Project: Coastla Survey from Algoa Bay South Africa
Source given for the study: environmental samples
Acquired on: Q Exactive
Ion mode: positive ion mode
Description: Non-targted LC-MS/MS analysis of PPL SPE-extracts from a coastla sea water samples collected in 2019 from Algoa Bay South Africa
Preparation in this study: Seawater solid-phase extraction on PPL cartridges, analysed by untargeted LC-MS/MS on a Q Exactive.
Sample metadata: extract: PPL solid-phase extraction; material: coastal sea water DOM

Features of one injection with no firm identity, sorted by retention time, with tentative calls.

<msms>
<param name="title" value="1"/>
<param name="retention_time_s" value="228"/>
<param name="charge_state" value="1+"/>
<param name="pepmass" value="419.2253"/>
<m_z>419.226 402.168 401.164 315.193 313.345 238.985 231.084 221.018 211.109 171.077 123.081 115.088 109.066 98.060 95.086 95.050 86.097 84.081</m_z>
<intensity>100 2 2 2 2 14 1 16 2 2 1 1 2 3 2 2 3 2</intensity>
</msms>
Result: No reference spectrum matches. No confident formula. Low-mass fragments fit 171.077 C7H11N2O3+, 123.081 C8H11O+, 98.060 C5H8NO+, 95.086 C7H11+, 95.050 C6H7O+, 86.097 C5H12N+, 84.081 C5H10N+.

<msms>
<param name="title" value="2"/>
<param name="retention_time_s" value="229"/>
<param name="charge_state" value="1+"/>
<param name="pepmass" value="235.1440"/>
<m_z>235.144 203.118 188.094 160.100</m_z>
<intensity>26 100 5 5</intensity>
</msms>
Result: Ion C13H19N2O2+, likely [M+H]+ of C13H18N2O2; structure open. Confidence 0.71.

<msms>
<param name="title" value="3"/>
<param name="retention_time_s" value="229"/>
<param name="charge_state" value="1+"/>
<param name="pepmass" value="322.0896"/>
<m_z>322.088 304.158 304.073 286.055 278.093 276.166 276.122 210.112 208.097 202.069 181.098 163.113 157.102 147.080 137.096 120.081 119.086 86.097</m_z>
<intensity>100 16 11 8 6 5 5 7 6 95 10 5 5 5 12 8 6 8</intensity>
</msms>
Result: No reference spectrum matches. Ranked ion formulas (unconfirmed): C19H16NO2S+ (score 0.17, explains 47%); C13H17NNaO7+ (score 0.10, explains 51%). Low-mass fragments fit 157.102 C12H13+, 120.081 C8H10N+, 119.086 C9H11+, 86.097 C5H12N+.

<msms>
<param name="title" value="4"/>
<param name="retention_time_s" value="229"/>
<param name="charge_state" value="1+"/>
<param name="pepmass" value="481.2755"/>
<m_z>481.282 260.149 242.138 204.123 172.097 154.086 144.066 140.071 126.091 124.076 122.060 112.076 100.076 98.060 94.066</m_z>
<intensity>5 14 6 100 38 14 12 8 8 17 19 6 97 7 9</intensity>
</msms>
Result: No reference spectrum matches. Ranked ion formulas (unconfirmed): C21H41N2O10+ (score 0.64, explains 100%). Low-mass fragments fit 154.086 C8H12NO2+, 144.066 C6H10NO3+, 140.071 C7H10NO2+, 126.091 C7H12NO+, 124.076 C7H10NO+, 122.060 C7H8NO+, 100.076 C5H10NO+, 94.066 C6H8N+.

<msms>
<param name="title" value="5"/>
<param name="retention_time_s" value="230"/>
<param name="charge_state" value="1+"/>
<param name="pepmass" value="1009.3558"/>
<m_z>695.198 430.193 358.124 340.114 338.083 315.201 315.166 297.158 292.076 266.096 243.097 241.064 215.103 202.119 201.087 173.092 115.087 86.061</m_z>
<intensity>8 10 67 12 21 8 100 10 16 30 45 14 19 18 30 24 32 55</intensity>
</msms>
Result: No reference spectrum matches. No confident formula. Low-mass fragments fit 173.092 C7H13N2O3+, 115.087 C5H11N2O+, 86.061 C4H8NO+.

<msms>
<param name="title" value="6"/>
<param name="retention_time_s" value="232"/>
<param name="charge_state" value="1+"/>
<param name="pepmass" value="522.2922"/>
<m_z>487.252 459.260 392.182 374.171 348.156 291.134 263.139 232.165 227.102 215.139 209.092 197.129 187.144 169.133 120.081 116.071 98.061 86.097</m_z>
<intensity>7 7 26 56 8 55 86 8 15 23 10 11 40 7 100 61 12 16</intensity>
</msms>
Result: Ion C25H40N5O7+, likely [M+H]+ of C25H39N5O7; structure open. Confidence 0.70.

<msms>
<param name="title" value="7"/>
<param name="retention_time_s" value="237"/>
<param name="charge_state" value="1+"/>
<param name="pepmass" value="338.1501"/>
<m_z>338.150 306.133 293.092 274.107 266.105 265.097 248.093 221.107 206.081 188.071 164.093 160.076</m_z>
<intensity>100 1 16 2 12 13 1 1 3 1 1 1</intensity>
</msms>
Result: Likely Zolpidem carboxylic acid, Cc1ccc2nc(-c3ccc(C(=O)O)cc3)c(CC(=O)N(C)C)n2c1 (C19H19N3O3, [M+H]+). Confidence 0.84.
Candidates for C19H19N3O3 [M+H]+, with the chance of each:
- Zolpidem carboxylic acid, Cc1ccc2nc(-c3ccc(C(=O)O)cc3)c(CC(=O)N(C)C)n2c1 0.84
- Cc1ccc(-c2nc3ccc(C(=O)O)cn3c2CC(=O)N(C)C)cc1 0.09
- other 0.07

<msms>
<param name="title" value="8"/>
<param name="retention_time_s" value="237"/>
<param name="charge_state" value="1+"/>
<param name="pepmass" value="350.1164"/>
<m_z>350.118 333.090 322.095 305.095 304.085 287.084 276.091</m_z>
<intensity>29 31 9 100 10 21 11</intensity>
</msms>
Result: Ion C16H20N3O4S+, likely [M+H]+ of C16H19N3O4S; structure open. Confidence 0.77.

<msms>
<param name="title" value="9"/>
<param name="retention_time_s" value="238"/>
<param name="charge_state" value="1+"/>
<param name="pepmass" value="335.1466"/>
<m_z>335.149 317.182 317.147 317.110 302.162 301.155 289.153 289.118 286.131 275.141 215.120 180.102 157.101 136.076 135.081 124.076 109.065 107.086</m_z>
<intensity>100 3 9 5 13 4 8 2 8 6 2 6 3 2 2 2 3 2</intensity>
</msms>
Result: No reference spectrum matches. No confident formula. Low-mass fragments fit 157.101 C12H13+, 136.076 C8H10NO+, 135.081 C9H11O+, 124.076 C7H10NO+, 109.065 C7H9O+, 107.086 C8H11+.

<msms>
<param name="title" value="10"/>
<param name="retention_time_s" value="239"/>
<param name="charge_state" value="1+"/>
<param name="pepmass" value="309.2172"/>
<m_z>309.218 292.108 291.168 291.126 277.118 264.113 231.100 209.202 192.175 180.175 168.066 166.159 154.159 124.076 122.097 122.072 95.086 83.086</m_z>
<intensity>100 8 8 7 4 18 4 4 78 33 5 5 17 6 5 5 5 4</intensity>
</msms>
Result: Best ion formula, uncertain: C17H29N2O3+. Confidence 0.85.

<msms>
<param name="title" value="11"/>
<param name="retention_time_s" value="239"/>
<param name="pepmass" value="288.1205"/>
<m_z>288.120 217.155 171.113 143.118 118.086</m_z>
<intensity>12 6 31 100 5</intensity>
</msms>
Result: Ion formula C14H19NNaO4+; adduct and structure open. Another ion of the same compound would help confirm this. Some main peaks are unassigned, so the spectrum may be mixed.

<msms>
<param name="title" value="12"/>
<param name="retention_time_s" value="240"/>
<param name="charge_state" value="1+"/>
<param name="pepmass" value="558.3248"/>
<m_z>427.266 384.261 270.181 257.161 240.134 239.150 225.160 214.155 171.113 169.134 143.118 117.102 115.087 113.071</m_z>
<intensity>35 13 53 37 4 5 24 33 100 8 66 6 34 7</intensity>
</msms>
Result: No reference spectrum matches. No confident formula. Low-mass fragments fit 171.113 C8H15N2O2+, 169.134 C9H17N2O+, 143.118 C7H15N2O+, 117.102 C5H13N2O+, 115.087 C5H11N2O+, 113.071 C5H9N2O+.

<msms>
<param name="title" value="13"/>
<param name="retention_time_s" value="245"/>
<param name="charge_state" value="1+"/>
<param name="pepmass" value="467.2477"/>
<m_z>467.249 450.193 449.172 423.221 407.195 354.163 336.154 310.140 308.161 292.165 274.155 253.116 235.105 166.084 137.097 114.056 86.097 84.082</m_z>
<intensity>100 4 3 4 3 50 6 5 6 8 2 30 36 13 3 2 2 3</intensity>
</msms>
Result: Best ion formula, uncertain: C20H36N4NaO7+. Confidence 0.64.

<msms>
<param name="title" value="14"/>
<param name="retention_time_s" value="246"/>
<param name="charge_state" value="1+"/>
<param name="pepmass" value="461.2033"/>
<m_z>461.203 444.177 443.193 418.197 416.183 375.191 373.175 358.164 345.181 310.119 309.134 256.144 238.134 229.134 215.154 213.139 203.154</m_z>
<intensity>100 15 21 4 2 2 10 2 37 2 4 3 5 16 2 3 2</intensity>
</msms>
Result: Ion C22H29N4O7+, likely [M+H]+ of C22H28N4O7; structure open. Likely class: Pteridines and derivatives. Confidence 0.84.

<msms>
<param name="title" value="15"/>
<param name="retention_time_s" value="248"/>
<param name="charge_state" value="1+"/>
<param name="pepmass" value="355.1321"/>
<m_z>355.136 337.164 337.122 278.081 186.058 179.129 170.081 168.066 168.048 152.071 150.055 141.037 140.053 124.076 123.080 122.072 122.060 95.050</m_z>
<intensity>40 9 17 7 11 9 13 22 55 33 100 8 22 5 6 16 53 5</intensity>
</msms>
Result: Ion C16H23N2O5S+, likely [M+H]+ of C16H22N2O5S; structure open. Confidence 0.82.

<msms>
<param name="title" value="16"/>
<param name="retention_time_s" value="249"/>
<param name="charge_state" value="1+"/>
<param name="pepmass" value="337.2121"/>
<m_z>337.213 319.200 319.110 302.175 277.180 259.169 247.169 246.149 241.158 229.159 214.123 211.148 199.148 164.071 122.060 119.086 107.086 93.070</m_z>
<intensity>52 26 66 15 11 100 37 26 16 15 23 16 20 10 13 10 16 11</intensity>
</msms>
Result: Best ion formula, uncertain: C18H29N2O4+. Confidence 0.60.

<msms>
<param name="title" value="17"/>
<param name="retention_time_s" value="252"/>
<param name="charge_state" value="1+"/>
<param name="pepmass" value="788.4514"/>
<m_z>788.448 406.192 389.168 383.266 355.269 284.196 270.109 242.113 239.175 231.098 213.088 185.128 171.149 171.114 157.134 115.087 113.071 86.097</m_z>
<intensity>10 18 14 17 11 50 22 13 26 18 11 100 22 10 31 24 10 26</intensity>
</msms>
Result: Best ion formula, uncertain: C34H62N9O12+. Confidence 0.51.

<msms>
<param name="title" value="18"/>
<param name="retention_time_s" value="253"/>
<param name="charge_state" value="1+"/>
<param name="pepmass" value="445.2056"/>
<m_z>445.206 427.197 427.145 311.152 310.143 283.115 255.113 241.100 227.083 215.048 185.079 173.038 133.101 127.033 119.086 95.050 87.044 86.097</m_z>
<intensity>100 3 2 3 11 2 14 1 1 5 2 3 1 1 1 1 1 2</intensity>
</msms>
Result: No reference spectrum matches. Ranked ion formulas (unconfirmed): C20H30N4NaO6+ (score 0.13, explains 82%). Losses from the precursor: H2O to 427.197. Low-mass fragments fit 133.101 C10H13+, 119.086 C9H11+, 95.050 C6H7O+, 87.044 C4H7O2+, 86.097 C5H12N+.

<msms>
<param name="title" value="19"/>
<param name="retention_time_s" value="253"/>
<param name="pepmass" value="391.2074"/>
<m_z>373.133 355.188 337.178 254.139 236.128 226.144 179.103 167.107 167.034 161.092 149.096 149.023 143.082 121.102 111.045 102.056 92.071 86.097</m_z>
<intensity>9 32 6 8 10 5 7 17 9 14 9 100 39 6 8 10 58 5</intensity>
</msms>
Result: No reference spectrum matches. No confident formula. Losses from the precursor: 2 H2O to 355.188. Low-mass fragments fit 161.092 C6H13N2O3+, 149.096 C10H13O+, 143.082 C6H11N2O2+, 121.102 C9H13+, 111.045 C6H7O2+, 102.056 C4H8NO2+, 92.071 C3H10NO2+, 86.097 C5H12N+.

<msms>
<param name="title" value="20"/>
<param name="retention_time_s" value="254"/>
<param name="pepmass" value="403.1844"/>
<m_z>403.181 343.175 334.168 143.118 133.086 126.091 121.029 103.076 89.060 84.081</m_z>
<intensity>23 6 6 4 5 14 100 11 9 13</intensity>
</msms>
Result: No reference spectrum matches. No confident formula. Low-mass fragments fit 133.086 C6H13O3+, 126.091 C7H12NO+, 103.076 C5H11O2+, 89.060 C4H9O2+, 84.081 C5H10N+.

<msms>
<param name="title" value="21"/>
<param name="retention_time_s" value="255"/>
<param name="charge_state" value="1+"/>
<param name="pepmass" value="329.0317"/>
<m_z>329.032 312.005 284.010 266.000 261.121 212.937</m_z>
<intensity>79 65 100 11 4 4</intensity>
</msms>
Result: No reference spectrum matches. Ranked ion formulas (unconfirmed): C9H14KN4O5S+ (score 0.31, explains 84%). Losses from the precursor: NH3 to 312.005, CH3NO to 284.010.

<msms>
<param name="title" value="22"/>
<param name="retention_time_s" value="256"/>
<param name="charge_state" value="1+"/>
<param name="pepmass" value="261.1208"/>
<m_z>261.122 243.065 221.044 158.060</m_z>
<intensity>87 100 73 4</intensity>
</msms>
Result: Ion formula C12H18N2NaO3+; adduct and structure open. Another ion of the same compound would help confirm this. Some main peaks are unassigned, so the spectrum may be mixed.

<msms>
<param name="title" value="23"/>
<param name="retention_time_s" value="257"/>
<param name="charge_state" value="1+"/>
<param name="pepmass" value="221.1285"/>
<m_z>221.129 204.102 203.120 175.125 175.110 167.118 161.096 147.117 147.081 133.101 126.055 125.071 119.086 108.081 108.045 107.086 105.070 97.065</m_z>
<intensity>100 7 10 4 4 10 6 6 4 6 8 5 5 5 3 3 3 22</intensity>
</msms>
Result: Best ion formula, uncertain: C12H17N2O2+. Confidence 0.84.

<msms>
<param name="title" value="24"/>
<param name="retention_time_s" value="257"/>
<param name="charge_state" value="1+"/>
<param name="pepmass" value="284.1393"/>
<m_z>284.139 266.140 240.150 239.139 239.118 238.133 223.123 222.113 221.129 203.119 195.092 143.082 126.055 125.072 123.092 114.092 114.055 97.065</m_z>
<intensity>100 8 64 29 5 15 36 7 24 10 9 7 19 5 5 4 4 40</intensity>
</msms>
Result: Ion C16H18N3O2+, likely [M+H]+ of C16H17N3O2; structure open. Confidence 0.83.

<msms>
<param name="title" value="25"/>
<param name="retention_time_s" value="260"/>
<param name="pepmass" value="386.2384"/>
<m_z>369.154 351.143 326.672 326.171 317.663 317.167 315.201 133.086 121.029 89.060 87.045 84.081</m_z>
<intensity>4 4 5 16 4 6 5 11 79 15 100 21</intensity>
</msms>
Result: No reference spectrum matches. No confident formula. Low-mass fragments fit 133.086 C6H13O3+, 89.060 C4H9O2+, 87.045 C4H7O2+, 84.081 C5H10N+.
